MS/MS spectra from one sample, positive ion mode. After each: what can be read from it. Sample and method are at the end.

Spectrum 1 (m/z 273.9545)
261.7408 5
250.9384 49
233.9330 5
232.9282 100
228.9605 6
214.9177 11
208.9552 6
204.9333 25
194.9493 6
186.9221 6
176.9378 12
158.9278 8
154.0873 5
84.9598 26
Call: Reads as inorganic or metal-containing ion. Estimated probability 0.80. Eluted at 1.9 min.

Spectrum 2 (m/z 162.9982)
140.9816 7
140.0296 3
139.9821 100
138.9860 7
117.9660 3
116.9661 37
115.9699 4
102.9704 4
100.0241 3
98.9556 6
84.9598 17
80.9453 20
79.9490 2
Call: Reads as inorganic or metal-containing ion. Estimated probability 0.80. Eluted at 2.2 min.

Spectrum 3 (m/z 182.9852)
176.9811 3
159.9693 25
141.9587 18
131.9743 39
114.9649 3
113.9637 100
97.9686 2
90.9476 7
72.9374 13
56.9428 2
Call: Reads as inorganic or metal-containing ion. Estimated probability 0.80. Eluted at 2.2 min.

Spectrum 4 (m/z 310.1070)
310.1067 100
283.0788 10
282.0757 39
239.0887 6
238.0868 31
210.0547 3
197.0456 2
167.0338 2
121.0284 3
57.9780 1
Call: Ion formula probably C18H16NO4+. Estimated probability 0.58. Eluted at 2.2 min.
Peak assignments: 310.1067 precursor; 282.0757 C16H12NO4+ (C2H4 lost); 238.0868 C15H12NO2+ (C3H4O2 lost); 210.0547 C13H8NO2+ (C5H8O2 lost); 121.0284 C7H5O2+ (C11H11NO2 lost)

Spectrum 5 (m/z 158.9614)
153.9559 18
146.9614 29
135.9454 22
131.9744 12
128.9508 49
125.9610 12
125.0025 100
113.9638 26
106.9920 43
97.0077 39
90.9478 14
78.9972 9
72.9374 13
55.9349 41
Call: Reads as inorganic or metal-containing ion. Estimated probability 0.80. Eluted at 2.2 min.

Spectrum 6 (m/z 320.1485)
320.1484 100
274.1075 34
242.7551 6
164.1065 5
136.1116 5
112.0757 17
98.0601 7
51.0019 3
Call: Ion C17H22NO5+, likely [M+H]+ of C17H21NO5; structure open. A better scan would help confirm this. Estimated probability 0.86. Eluted at 2.0 min.
Peak assignments: 320.1484 precursor; 274.1075 C15H16NO4+ (C2H6O lost); 164.1065 C10H14NO+ (C7H8O4 lost); 136.1116 C9H14N+ (C8H8O5 lost); 112.0757 C6H10NO+; 98.0601 C5H8NO+

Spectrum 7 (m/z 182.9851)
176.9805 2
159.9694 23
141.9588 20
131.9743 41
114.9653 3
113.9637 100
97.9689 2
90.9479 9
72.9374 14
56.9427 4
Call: Reads as inorganic or metal-containing ion. Estimated probability 0.80. Eluted at 1.9 min.

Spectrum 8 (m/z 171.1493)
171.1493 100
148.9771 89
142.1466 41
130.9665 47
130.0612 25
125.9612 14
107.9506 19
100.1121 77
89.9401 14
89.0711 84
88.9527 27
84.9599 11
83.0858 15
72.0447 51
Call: Ion C9H19N2O+, likely [M+H]+ of C9H18N2O; structure open. Estimated probability 0.89. Eluted at 2.0 min.
Peak assignments: 171.1493 precursor; 100.1121 C6H14N+ (C3H5NO lost); 89.0711 C3H9N2O+ (C6H10 lost); 83.0858 C6H11+ (C3H8N2O lost); 72.0447 C3H6NO+ (C6H13N lost)
Candidates for C9H18N2O [M+H]+, with the chance of each: 3-Cyclohexyl-1,1-dimethylurea, CN(C)C(=O)NC1CCCCC1: 13%; 1-Cyclohexyl-3-ethylurea, CCNC(=O)NC1CCCCC1: 3%; none of these: 84%

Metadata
Species: Mus musculus
Acquired on: Q Exactive
Study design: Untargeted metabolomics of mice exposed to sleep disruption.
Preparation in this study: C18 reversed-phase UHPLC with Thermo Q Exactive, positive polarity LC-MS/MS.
Strain: C57BL/6N
Run type: standard
Method: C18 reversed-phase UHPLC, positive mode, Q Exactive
Material: standard mix
Study: ONR MouseStudy
